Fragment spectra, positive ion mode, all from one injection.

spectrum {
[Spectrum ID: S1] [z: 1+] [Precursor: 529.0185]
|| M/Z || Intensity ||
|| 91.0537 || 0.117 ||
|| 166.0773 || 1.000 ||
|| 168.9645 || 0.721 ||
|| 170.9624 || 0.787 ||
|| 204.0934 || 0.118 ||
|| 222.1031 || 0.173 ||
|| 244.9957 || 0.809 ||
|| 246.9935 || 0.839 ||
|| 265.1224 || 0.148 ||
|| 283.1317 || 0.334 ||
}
Low-mass fragments fit 91.0537 C7H7+. No formula scored well. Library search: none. It comes off at 20.8 min.

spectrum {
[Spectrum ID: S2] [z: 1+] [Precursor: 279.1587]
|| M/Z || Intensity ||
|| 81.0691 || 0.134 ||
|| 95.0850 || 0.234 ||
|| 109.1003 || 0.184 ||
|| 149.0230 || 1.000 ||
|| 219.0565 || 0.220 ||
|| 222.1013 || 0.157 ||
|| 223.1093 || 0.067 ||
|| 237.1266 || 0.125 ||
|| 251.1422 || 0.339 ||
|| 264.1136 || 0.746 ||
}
Ion C16H23O4+, likely [M+H]+ of C16H22O4; structure open. It comes off at 19.2 min.

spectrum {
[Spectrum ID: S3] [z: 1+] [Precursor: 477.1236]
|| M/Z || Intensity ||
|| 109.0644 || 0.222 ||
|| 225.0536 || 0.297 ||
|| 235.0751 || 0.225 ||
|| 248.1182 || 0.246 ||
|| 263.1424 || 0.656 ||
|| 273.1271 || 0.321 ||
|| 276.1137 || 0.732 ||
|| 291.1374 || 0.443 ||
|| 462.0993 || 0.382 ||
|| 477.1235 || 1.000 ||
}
Low-mass fragments fit 109.0644 C7H9O+. Formula candidates: C26H23Cl2N4O+ (score 0.11, explains 92%). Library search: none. It comes off at 21.4 min.

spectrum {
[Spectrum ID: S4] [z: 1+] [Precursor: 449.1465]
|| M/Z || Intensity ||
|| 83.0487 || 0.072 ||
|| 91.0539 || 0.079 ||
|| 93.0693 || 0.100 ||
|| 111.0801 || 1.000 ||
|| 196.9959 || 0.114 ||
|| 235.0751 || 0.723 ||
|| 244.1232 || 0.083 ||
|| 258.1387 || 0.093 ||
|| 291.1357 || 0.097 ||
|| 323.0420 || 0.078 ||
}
Formula candidates: C21H26N2O7P+ (score 0.57, explains 80%); C22H26ClN2O6+ (score 0.10, explains 80%). The first would be C21H25N2O7P as [M+H]+. Assuming C21H26N2O7P+: fragment formulas: 323.0420 C13H12N2O6P+, 235.0751 C16H11O2+, 196.9959 C3H6N2O6P+, 111.0801 C7H11O+, 93.0693 C7H9+, 91.0539 C7H7+, 83.0487 C5H7O+. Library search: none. It comes off at 21.2 min.

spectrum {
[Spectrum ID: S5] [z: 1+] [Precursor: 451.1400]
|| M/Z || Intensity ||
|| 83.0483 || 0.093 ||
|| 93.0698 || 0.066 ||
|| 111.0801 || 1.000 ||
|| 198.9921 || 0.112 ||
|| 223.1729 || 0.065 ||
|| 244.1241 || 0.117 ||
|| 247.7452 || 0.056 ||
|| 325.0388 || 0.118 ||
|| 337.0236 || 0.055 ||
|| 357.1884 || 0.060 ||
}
Low-mass fragments fit 111.0801 C7H11O+, 93.0698 C7H9+. No formula scored well. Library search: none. It comes off at 21.2 min.

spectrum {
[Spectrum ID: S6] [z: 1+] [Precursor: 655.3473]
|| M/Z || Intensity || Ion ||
|| 339.1580 || 0.037 || C21H23O4+ ||
|| 539.2645 || 0.033 || C32H35N4O4+ ||
|| 565.2791 || 0.052 || C34H37N4O4+ (C4H10O2 lost) ||
|| 582.3188 || 0.024 || C37H44NO5+ (CH3N3O lost) ||
|| 597.3058 || 0.274 || C35H41N4O5+ (C3H6O lost) ||
|| 598.3093 || 0.118 ||  ||
|| 623.3235 || 0.103 || C37H43N4O5+ (CH4O lost) ||
|| 624.3265 || 0.095 ||  ||
|| 625.3062 || 0.066 ||  ||
|| 655.3474 || 1.000 || precursor ||
}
Ion C38H47N4O6+, likely [M+H]+ of C38H46N4O6; structure open. Class: Tetrapyrroles and derivatives. It comes off at 21.5 min.
Possible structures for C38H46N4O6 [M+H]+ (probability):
- COC(=O)CCC1=C(C)c2cc3[nH]c(cc4[nH]c(cc5nc(cc1n2)C(CCC(=O)OC)=C5C)c(C(C)OC)c4C)c(C(C)OC)c3C 30%
- C=CCOC(=O)CCC1C(C)C2=Cc3[nH]c(c(C(C)=O)c3C)C=C3NC(=Cc4[nH]c5c(c4C)=C(O)C(C(=O)OC)C=5C1N2)C(CC)C3C 4%
- something else 66%

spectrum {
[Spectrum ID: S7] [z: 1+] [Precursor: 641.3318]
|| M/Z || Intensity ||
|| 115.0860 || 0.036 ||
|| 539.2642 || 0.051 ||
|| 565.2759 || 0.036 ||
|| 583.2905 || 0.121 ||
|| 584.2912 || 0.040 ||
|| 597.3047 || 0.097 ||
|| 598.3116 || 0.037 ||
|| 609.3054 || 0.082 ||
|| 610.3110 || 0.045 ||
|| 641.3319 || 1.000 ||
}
Neutral losses: CH4O to 609.3054. Low-mass fragments fit 115.0860 C5H11N2O+. No formula scored well. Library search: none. It comes off at 20.1 min.

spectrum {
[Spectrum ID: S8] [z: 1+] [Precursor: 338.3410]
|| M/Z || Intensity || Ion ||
|| 69.0696 || 0.525 || C5H9+ ||
|| 83.0852 || 0.815 || C6H11+ ||
|| 95.0852 || 0.560 || C7H11+ ||
|| 97.1009 || 1.000 || C7H13+ ||
|| 114.0910 || 0.488 || C6H12NO+ ||
|| 121.1010 || 0.533 || C9H13+ ||
|| 135.1166 || 0.646 || C10H15+ ||
|| 149.1323 || 0.482 || C11H17+ ||
|| 303.3044 || 0.537 || C22H39+ (H2O + NH3 lost) ||
|| 338.3414 || 0.637 || precursor ||
}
Ion C22H44NO+, likely [M+H]+ of C22H43NO; structure open. Class: Fatty Acyls. It comes off at 22.3 min.

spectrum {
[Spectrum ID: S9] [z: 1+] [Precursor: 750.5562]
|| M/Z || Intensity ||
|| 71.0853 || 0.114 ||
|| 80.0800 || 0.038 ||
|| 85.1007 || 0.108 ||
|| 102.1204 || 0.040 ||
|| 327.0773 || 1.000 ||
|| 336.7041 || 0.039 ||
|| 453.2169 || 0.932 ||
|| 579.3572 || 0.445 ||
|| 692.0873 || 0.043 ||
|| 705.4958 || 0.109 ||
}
Neutral losses: C2H7N to 705.4958. Low-mass fragments fit 85.1007 C6H13+, 71.0853 C5H11+. Formula candidates: C49H72N3O3+ (score 0.28, explains 79%). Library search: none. It comes off at 22.5 min.

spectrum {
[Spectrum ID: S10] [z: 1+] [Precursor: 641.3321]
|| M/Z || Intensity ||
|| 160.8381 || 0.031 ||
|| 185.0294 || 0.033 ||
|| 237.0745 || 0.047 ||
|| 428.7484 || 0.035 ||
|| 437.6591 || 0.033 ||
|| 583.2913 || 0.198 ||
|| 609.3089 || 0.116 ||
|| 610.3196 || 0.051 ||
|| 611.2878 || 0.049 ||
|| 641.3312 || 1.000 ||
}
Best ion formula, uncertain: C37H45N4O6+. A better scan would help confirm this. It comes off at 20.5 min.

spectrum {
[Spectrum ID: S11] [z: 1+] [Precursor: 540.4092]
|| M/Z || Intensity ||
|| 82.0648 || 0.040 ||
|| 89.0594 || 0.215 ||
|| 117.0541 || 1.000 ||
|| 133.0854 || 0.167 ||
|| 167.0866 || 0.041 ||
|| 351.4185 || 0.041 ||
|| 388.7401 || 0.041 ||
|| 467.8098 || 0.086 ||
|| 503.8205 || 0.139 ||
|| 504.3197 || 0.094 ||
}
Low-mass fragments fit 133.0854 C6H13O3+, 117.0541 C5H9O3+, 89.0594 C4H9O2+. Possible markers: 133.0854 (polyethylene glycol unit), 89.0594 (polyethylene glycol unit). Formula candidates: C27H58NO9+ (score 0.32, explains 48%). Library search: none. It comes off at 20.0 min.

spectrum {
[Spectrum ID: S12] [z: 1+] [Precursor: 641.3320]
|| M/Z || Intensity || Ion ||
|| 127.1216 || 0.031 ||  ||
|| 311.0529 || 0.032 ||  ||
|| 549.8998 || 0.035 ||  ||
|| 551.2644 || 0.064 || C33H35N4O4+ (C4H10O2 lost) ||
|| 568.3069 || 0.033 ||  ||
|| 583.2894 || 0.319 || C34H39N4O5+ (C3H6O lost) ||
|| 609.3065 || 0.106 || C36H41N4O5+ (CH4O lost) ||
|| 610.3135 || 0.069 || C36H42N4O5+• ||
|| 611.2889 || 0.053 ||  ||
|| 641.3322 || 1.000 || precursor ||
}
Best ion formula, uncertain: C37H45N4O6+. Class: Tetrapyrroles and derivatives. It comes off at 20.5 min.
Possible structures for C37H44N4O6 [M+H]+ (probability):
- CCc1c(C)c2cc3[nH]c(cc4nc(c(CC(=O)OC)c5nc(cc1[nH]2)C(C)=C5C(=O)OC)C(CCC(=O)OC)C4C)c(C)c3CC 46%
- something else 54%

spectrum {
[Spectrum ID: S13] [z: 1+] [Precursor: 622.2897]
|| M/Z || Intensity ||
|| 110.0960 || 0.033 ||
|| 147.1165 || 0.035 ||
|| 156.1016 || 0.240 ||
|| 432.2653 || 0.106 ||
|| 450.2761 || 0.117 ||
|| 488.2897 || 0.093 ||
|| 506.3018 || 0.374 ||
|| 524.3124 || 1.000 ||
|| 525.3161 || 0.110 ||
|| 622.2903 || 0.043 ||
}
Neutral losses: H3PO4 to 524.3124. Low-mass fragments fit 156.1016 C8H14NO2+. No formula scored well. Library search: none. It comes off at 18.1 min.

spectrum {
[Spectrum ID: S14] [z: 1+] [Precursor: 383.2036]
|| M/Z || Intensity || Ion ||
|| 93.0362 || 0.010 ||  ||
|| 128.9483 || 0.011 ||  ||
|| 207.0625 || 0.037 || C9H12NaO4+ ||
|| 225.0716 || 0.021 ||  ||
|| 253.0676 || 0.015 || C10H14NaO6+ ||
|| 267.1200 || 0.155 || C12H20NaO5+ ||
|| 271.0789 || 0.026 || C10H16NaO7+ ||
|| 281.1348 || 0.138 || C13H22NaO5+ ||
|| 327.1413 || 0.292 || C14H24NaO7+ (C4H8 lost) ||
|| 383.2034 || 1.000 || precursor ||
}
[M+Na]+ of C18H32O7, probably Tributyl citrate, CCCCOC(=O)CC(O)(CC(=O)OCCCC)C(=O)OCCCC. Class: Carboxylic acids and derivatives. It comes off at 19.2 min.
Possible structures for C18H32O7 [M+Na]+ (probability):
- Tributyl citrate, CCCCOC(=O)CC(O)(CC(=O)OCCCC)C(=O)OCCCC 88%
- tris(2-methylpropyl) 2-hydroxypropane-1,2,3-tricarboxylate, CC(C)COC(=O)CC(O)(CC(=O)OCC(C)C)C(=O)OCC(C)C 6%
- something else 6%

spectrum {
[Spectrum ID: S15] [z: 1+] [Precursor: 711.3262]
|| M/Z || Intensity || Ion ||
|| 107.0490 || 0.109 || C7H7O+ ||
|| 135.0803 || 1.000 || C9H11O+ ||
|| 156.0654 || 0.102 || C7H10NO3+ ||
|| 161.0959 || 0.102 || C11H13O+ ||
|| 173.0959 || 0.353 || C12H13O+ ||
|| 234.1123 || 0.853 || C13H16NO3+ ||
|| 246.1129 || 0.071 ||  ||
|| 250.1063 || 0.057 || C13H16NO4+ ||
|| 290.1382 || 0.207 || C16H20NO4+ ||
|| 384.1791 || 0.111 || C22H26NO5+ ||
}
Best ion formula, uncertain: C41H47N2O9+. It comes off at 17.5 min.

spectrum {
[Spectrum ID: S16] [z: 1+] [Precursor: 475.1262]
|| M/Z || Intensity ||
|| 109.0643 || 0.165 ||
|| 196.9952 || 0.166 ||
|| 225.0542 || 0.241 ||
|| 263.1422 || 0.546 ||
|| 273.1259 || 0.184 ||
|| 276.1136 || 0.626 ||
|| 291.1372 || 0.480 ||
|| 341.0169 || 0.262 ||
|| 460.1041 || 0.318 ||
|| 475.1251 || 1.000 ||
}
Likely metal adduct ion. It comes off at 21.4 min.

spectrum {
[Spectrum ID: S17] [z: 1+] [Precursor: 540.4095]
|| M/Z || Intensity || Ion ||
|| 57.0332 || 1.000 || C3H5O+ ||
|| 59.0489 || 0.414 || C3H7O+ ||
|| 81.0692 || 0.151 || C6H9+ ||
|| 97.0642 || 0.143 || C6H9O+ ||
|| 99.0800 || 0.294 || C6H11O+ ||
|| 101.0952 || 0.090 || C6H13O+ ||
|| 115.0750 || 0.624 || C6H11O2+ ||
|| 117.0899 || 0.113 || C6H13O2+ ||
|| 157.1219 || 0.762 || C9H17O2+ ||
|| 508.1919 || 0.046 ||  ||
}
Ion C27H58NO9+, likely [M+NH4]+ of C27H54O9; structure open. Class: Organooxygen compounds. It comes off at 17.9 min.
Possible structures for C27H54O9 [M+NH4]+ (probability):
- C=CCOCC(C)OCC(C)OCC(C)OCC(C)OCC(C)OCC(C)OCC(C)OCC(C)O (in silico) 19%
- C=CCOC(C)COC(C)COC(C)COC(C)COC(C)COC(C)COC(C)COC(C)CO (in silico) 3%
- something else 78%

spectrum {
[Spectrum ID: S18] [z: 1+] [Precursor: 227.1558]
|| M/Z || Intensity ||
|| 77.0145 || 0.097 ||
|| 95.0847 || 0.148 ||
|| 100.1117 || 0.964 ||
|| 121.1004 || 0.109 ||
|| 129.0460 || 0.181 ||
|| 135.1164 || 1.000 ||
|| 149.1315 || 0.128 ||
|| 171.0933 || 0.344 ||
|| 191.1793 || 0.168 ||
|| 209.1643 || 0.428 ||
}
Neutral losses: HCl to 191.1793, C4H8 to 171.0933. Low-mass fragments fit 149.1315 C11H17+, 135.1164 C10H15+, 121.1004 C9H13+, 100.1117 C6H14N+, 95.0847 C7H11+. No formula scored well. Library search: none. It comes off at 21.3 min.

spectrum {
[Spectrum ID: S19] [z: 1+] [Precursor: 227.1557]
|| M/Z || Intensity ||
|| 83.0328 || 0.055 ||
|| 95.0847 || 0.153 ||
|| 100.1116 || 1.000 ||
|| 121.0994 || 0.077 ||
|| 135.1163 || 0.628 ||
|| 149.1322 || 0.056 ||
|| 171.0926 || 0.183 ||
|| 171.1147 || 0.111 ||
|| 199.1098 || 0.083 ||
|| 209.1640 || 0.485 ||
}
Neutral losses: C4H8 to 171.0926. Low-mass fragments fit 149.1322 C11H17+, 135.1163 C10H15+, 100.1116 C6H14N+, 95.0847 C7H11+. No formula scored well. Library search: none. It comes off at 19.9 min.

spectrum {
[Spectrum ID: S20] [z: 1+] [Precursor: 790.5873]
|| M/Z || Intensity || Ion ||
|| 59.0491 || 0.067 || C3H7O+ ||
|| 76.8944 || 0.075 ||  ||
|| 99.0799 || 0.081 || C6H11O+ ||
|| 115.0752 || 0.194 || C6H11O2+ ||
|| 117.0907 || 1.000 || C6H13O2+ ||
|| 175.1327 || 0.155 || C9H19O3+ ||
|| 215.8896 || 0.073 ||  ||
|| 395.0307 || 0.114 ||  ||
|| 471.7342 || 0.074 ||  ||
|| 489.6958 || 0.072 ||  ||
}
[M+NH4]+ of C39H80O14; best candidate, uncertain: CC(O)COC(C)COC(C)COC(C)COC(C)COC(C)COC(C)COC(C)COC(C)COC(C)COC(C)COC(C)COC(C)CO. A better scan would help confirm this. It comes off at 18.2 min.
Possible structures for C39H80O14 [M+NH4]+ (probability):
- CC(O)COC(C)COC(C)COC(C)COC(C)COC(C)COC(C)COC(C)COC(C)COC(C)COC(C)COC(C)COC(C)CO 66%
- something else 34%

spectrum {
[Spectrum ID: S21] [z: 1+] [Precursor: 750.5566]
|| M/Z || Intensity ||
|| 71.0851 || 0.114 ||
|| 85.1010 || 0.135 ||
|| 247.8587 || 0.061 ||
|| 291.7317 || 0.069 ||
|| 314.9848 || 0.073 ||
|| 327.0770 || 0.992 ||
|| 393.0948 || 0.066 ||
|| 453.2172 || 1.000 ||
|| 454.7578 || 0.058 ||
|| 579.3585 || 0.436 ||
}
Low-mass fragments fit 85.1010 C6H13+, 71.0851 C5H11+. No formula scored well. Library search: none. It comes off at 22.4 min.

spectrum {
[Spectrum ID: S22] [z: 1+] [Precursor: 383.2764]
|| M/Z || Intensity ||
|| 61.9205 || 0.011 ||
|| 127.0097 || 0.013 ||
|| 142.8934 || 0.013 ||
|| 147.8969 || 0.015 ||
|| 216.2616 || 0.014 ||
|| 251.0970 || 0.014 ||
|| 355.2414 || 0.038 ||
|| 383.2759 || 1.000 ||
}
Best ion formula, uncertain: C20H40NaO5+. This ion alone may not settle the call. It comes off at 20.8 min.

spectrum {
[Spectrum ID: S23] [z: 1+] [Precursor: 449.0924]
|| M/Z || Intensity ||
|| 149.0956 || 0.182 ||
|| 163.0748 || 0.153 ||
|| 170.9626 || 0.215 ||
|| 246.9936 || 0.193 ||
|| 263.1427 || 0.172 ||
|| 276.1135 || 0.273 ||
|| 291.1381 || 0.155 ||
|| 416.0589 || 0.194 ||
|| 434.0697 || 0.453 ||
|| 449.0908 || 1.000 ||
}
Low-mass fragments fit 149.0956 C10H13O+. Formula candidates: C21H22ClN2O5S+ (score 0.33, explains 87%). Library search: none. It comes off at 20.8 min.

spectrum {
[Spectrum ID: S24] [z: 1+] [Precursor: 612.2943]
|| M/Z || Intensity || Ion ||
|| 61.0052 || 0.061 ||  ||
|| 107.0482 || 0.140 || C7H7O+ ||
|| 135.0801 || 1.000 || C9H11O+ ||
|| 153.9423 || 0.050 ||  ||
|| 156.0643 || 0.085 || C7H10NO3+ ||
|| 216.1798 || 0.050 ||  ||
|| 384.1801 || 0.113 || C22H26NO5+ ||
|| 477.7479 || 0.059 ||  ||
|| 482.1143 || 0.052 ||  ||
|| 489.4120 || 0.055 ||  ||
}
Best ion formula, uncertain: C37H42NO7+. A better scan would help confirm this. It comes off at 17.8 min.

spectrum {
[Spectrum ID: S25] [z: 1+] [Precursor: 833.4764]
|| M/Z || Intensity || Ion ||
|| 345.1772 || 0.086 ||  ||
|| 380.1942 || 0.234 || C20H27N3NaO3+ ||
|| 398.2037 || 0.238 ||  ||
|| 416.2512 || 1.000 || C21H35N3NaO4+ ||
|| 511.2866 || 0.210 ||  ||
|| 563.3174 || 0.265 ||  ||
|| 609.3255 || 0.110 ||  ||
|| 674.3845 || 0.094 ||  ||
|| 702.3779 || 0.155 ||  ||
|| 720.3881 || 0.259 ||  ||
}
Ion C43H66N6NaO9+, likely [M+Na]+ of C43H66N6O9; structure open. It comes off at 18.9 min.

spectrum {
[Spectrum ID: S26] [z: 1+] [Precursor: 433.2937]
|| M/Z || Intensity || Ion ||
|| 83.0481 || 0.148 || C5H7O+ ||
|| 97.0637 || 0.093 || C6H9O+ ||
|| 98.9828 || 0.095 ||  ||
|| 109.0995 || 0.090 ||  ||
|| 121.0998 || 0.089 ||  ||
|| 125.0582 || 0.162 ||  ||
|| 133.0996 || 0.090 ||  ||
|| 143.0699 || 1.000 || C7H11O3+ ||
|| 162.1414 || 0.080 ||  ||
|| 433.2959 || 0.243 || precursor ||
}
Best ion formula, uncertain: C26H41O5+. It comes off at 19.6 min.
Possible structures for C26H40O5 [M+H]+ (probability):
- CC(C)OC(=O)CCC(=O)OC1CCC2C3CC=C4CC(O)CCC4(C)C3CCC12C 5%
- C=C(C)C(=O)OC1COC(c2ccc(OCCCCCCCCCCCC)cc2)OC1 5%
- something else 90%

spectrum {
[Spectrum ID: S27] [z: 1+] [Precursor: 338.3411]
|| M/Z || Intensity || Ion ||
|| 83.0852 || 0.888 || C6H11+ ||
|| 95.0851 || 0.678 || C7H11+ ||
|| 97.1008 || 1.000 || C7H13+ ||
|| 111.1164 || 0.582 || C8H15+ ||
|| 114.0909 || 0.550 || C6H12NO+ ||
|| 121.1008 || 0.552 || C9H13+ ||
|| 135.1166 || 0.726 || C10H15+ ||
|| 149.1325 || 0.546 || C11H17+ ||
|| 303.3035 || 0.517 || C22H39+ (H2O + NH3 lost) ||
|| 338.3408 || 0.547 || precursor ||
}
Ion C22H44NO+, likely [M+H]+ of C22H43NO; structure open. Class: Fatty Acyls. It comes off at 21.2 min.

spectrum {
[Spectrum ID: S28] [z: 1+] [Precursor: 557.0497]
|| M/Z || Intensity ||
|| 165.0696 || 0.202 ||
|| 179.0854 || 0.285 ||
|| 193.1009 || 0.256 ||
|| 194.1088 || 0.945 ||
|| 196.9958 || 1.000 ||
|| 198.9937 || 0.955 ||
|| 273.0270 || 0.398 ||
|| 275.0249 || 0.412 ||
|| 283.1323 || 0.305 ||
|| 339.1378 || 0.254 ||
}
No formula scored well. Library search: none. It comes off at 21.2 min.

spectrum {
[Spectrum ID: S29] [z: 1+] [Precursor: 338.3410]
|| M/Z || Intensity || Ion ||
|| 69.0696 || 0.548 || C5H9+ ||
|| 81.0695 || 0.454 || C6H9+ ||
|| 83.0852 || 0.870 || C6H11+ ||
|| 95.0852 || 0.569 || C7H11+ ||
|| 97.1008 || 1.000 || C7H13+ ||
|| 111.1165 || 0.525 || C8H15+ ||
|| 114.0910 || 0.491 || C6H12NO+ ||
|| 135.1165 || 0.580 || C10H15+ ||
|| 149.1322 || 0.486 || C11H17+ ||
|| 338.3413 || 0.461 || precursor ||
}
Ion C22H44NO+, likely [M+H]+ of C22H43NO; structure open. Class: Fatty Acyls. It comes off at 22.1 min.

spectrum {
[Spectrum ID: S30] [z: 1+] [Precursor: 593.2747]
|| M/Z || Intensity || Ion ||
|| 93.8903 || 0.067 ||  ||
|| 227.0856 || 0.067 || C18H11+ ||
|| 280.2019 || 0.073 || C15H26N3O2+ ||
|| 460.2262 || 0.118 || C32H30NO2+ ||
|| 468.6911 || 0.073 ||  ||
|| 488.8828 || 0.070 ||  ||
|| 533.2533 || 0.840 || C33H33N4O3+ (C2H4O2 lost) ||
|| 563.3937 || 0.068 ||  ||
|| 579.2783 || 0.069 ||  ||
|| 593.2735 || 1.000 || precursor ||
}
Best ion formula, uncertain: C35H37N4O5+. This ion alone may not settle the call. It comes off at 21.1 min.

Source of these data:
Source given for the study: environmental samples
Instrument: Q Exactive
Study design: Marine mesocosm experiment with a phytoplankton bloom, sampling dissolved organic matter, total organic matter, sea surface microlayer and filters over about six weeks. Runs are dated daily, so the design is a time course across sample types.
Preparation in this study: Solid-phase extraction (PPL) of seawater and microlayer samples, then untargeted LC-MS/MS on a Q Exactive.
Run details: setting: seaspray mesocosm; extract: solid-phase extraction (PPL); material: sea surface microlayer
Title: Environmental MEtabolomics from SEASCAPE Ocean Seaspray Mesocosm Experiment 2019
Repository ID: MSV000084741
